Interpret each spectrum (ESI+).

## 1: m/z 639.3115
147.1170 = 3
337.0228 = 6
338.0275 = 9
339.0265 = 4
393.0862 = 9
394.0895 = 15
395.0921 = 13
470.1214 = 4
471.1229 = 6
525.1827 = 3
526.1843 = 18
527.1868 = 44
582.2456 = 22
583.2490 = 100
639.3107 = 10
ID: Mass differences fit C4H8 to 583.2490. Ranked ion formulas (unconfirmed): C31H47N2O12+ 0.11. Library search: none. Retention time: 1433 s.

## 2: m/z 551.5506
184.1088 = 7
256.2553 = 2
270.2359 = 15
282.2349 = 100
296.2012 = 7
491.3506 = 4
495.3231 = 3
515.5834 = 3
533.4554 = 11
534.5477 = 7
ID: Ranked ion formulas (unconfirmed): C35H71N2O2+ 0.08. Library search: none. Retention time: 1669 s.

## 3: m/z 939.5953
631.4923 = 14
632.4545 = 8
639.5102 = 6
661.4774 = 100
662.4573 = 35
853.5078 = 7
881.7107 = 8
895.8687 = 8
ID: Tentative composition C56H84NaO10+. Another ion of the same compound would help confirm this. Retention time: 2463 s.

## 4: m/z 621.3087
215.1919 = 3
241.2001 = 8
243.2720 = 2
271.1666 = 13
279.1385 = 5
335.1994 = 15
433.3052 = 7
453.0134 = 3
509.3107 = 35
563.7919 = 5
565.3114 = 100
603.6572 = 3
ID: Ion formula C33H51O7P2+; adduct and structure open. A better scan would help confirm this. Much of the strong signal is not assigned to this ion. Retention time: 2529 s.

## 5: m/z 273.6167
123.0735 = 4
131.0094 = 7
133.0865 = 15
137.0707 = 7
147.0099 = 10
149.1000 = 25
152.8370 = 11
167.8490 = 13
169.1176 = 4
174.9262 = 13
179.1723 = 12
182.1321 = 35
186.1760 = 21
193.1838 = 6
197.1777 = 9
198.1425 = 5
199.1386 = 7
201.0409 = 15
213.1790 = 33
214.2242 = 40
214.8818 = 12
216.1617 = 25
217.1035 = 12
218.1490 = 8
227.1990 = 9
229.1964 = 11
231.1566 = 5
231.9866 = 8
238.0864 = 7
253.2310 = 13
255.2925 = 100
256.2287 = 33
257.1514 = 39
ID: No confident formula. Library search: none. Retention time: 1481 s.

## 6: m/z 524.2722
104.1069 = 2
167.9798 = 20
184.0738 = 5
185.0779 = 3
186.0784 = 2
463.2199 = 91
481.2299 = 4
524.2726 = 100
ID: Ranked ion formulas (unconfirmed): C27H39N3NaO6+ 0.10. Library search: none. Retention time: 1235 s.

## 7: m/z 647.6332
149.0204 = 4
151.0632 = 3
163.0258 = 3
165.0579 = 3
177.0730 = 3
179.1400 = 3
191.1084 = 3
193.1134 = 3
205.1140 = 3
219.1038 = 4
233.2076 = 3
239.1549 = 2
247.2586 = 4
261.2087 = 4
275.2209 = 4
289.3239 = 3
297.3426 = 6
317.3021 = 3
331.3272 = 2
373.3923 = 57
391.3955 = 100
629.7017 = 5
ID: Tentative composition C43H83O3+. Retention time: 4086 s.

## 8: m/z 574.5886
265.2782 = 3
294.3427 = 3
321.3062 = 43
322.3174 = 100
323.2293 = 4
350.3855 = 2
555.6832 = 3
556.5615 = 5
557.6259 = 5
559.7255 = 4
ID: Tentative composition C37H77NNaO+. Another ion of the same compound would help confirm this. Retention time: 4091 s.

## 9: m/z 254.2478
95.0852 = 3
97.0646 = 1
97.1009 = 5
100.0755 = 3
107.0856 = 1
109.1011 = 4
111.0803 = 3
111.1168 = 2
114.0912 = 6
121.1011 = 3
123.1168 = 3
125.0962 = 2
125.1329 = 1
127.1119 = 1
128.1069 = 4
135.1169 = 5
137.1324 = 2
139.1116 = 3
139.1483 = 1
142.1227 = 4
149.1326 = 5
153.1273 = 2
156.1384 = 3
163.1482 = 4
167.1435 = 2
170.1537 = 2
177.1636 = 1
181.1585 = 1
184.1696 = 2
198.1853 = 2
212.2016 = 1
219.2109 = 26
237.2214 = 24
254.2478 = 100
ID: Tentatively the lipid FA 16:1 amide (C16H31NO, [M+H]+). (p = 0.52). Retention time: 2628 s.
Peaks:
95.0852 C7H11+ (C9H21NO lost)
97.0646 C6H9O+ (C10H23N lost)
97.1009 C7H13+ (C9H19NO lost)
100.0755 C5H10NO+ (C11H22 lost)
107.0856 C8H11+ (C8H21NO lost)
109.1011 C8H13+ (C8H19NO lost)
111.0803 C7H11O+ (C9H21N lost)
111.1168 C8H15+ (C8H17NO lost)
114.0912 C6H12NO+ (C10H20 lost)
121.1011 C9H13+ (C7H19NO lost)
123.1168 C9H15+ (C7H17NO lost)
125.0962 C8H13O+ (C8H19N lost)
125.1329 C9H17+ (C7H15NO lost)
128.1069 C7H14NO+ (C9H18 lost)
135.1169 C10H15+ (C6H17NO lost)
137.1324 C10H17+ (C6H15NO lost)
139.1116 C9H15O+ (C7H17N lost)
142.1227 C8H16NO+ (C8H16 lost)
153.1273 C10H17O+ (C6H15N lost)
156.1384 C9H18NO+ (C7H14 lost)
167.1435 C11H19O+ (C5H13N lost)
170.1537 C10H20NO+ (C6H12 lost)
177.1636 C13H21+ (C3H11NO lost)
181.1585 C12H21O+ (C4H11N lost)
184.1696 C11H22NO+ (C5H10 lost)
198.1853 C12H24NO+ (C4H8 lost)
219.2109 C16H27+ (H2O + NH3 lost)
237.2214 C16H29O+ (NH3 lost)
254.2478 C16H32NO+ precursor

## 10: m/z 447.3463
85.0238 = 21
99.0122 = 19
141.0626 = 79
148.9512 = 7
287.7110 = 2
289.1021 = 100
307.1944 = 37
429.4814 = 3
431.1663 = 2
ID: Tentative composition C28H47O4+. Much of the strong signal is not assigned to this ion. Retention time: 3870 s.

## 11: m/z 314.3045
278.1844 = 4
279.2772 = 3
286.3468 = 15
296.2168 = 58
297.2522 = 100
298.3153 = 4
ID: Ion formula C19H40NO2+; adduct and structure open. A better scan would help confirm this. Much of the strong signal is not assigned to this ion. Retention time: 1526 s.

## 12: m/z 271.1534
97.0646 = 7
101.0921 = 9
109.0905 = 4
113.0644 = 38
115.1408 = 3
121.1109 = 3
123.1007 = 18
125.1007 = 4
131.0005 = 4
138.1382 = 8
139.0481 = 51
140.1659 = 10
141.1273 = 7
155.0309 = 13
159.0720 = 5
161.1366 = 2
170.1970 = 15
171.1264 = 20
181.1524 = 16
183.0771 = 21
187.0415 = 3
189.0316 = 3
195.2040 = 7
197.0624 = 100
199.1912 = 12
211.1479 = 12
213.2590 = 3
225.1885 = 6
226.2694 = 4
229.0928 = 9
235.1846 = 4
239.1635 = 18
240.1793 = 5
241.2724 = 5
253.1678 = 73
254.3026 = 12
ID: Small ions: 141.1273 C9H17O+, 97.0646 C6H9O+. No confident formula. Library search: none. Retention time: 269 s.

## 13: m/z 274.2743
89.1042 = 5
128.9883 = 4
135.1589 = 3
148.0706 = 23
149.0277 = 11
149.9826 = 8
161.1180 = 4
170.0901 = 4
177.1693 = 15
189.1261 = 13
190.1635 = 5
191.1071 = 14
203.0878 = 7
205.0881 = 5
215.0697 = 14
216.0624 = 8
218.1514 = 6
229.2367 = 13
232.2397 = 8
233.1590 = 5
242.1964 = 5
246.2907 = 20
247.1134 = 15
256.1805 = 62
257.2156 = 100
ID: Tentative composition C16H36NO2+. Retention time: 695 s.

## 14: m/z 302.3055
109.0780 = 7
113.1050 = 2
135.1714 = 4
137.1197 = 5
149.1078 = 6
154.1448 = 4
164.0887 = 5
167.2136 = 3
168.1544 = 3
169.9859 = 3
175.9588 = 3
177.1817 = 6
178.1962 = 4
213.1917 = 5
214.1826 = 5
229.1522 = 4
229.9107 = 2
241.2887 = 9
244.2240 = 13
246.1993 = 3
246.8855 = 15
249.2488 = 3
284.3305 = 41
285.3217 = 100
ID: Tentative composition C18H40NO2+. Retention time: 1020 s.

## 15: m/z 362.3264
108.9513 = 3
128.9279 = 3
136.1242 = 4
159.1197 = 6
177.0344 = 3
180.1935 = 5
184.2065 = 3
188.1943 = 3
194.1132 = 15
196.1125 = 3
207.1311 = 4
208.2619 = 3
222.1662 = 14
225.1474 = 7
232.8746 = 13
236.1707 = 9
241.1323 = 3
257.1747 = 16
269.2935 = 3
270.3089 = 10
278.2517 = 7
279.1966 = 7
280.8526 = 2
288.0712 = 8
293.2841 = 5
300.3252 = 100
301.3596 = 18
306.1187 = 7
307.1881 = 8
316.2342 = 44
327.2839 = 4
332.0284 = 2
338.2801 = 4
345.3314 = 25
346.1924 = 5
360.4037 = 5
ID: Tentative composition C20H44NO4+. Retention time: 678 s.

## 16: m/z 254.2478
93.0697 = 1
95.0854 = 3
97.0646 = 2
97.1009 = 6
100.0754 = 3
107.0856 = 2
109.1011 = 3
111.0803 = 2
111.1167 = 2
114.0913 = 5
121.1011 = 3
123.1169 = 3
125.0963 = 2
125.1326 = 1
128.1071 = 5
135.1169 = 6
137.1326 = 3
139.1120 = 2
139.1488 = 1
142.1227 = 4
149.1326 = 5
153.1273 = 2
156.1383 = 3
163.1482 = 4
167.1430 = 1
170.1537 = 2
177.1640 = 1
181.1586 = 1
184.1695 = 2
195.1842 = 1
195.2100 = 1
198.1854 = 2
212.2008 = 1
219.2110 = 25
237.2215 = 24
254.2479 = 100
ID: Tentatively the lipid FA 16:1 amide (C16H31NO, [M+H]+). (p = 0.51). Retention time: 2508 s.
Peaks:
95.0854 C7H11+ (C9H21NO lost)
97.0646 C6H9O+ (C10H23N lost)
97.1009 C7H13+ (C9H19NO lost)
100.0754 C5H10NO+ (C11H22 lost)
107.0856 C8H11+ (C8H21NO lost)
109.1011 C8H13+ (C8H19NO lost)
111.0803 C7H11O+ (C9H21N lost)
111.1167 C8H15+ (C8H17NO lost)
114.0913 C6H12NO+ (C10H20 lost)
121.1011 C9H13+ (C7H19NO lost)
123.1169 C9H15+ (C7H17NO lost)
125.0963 C8H13O+ (C8H19N lost)
125.1326 C9H17+ (C7H15NO lost)
128.1071 C7H14NO+ (C9H18 lost)
135.1169 C10H15+ (C6H17NO lost)
137.1326 C10H17+ (C6H15NO lost)
139.1120 C9H15O+ (C7H17N lost)
142.1227 C8H16NO+ (C8H16 lost)
153.1273 C10H17O+ (C6H15N lost)
156.1383 C9H18NO+ (C7H14 lost)
167.1430 C11H19O+ (C5H13N lost)
170.1537 C10H20NO+ (C6H12 lost)
177.1640 C13H21+ (C3H11NO lost)
181.1586 C12H21O+ (C4H11N lost)
184.1695 C11H22NO+ (C5H10 lost)
198.1854 C12H24NO+ (C4H8 lost)
219.2110 C16H27+ (H2O + NH3 lost)
237.2215 C16H29O+ (NH3 lost)
254.2479 C16H32NO+ precursor

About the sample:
Organism or sample type: Homo sapiens
Acquired on: LTQ Orbitrap Velos
Preparation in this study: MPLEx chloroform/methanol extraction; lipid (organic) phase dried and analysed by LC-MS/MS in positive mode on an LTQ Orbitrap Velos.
Method: lipidomics, positive mode
Time: 7 hours
Treatment: MERS-CoV delta4b mutant infection
Material: Calu-3 2B4 cells
Title: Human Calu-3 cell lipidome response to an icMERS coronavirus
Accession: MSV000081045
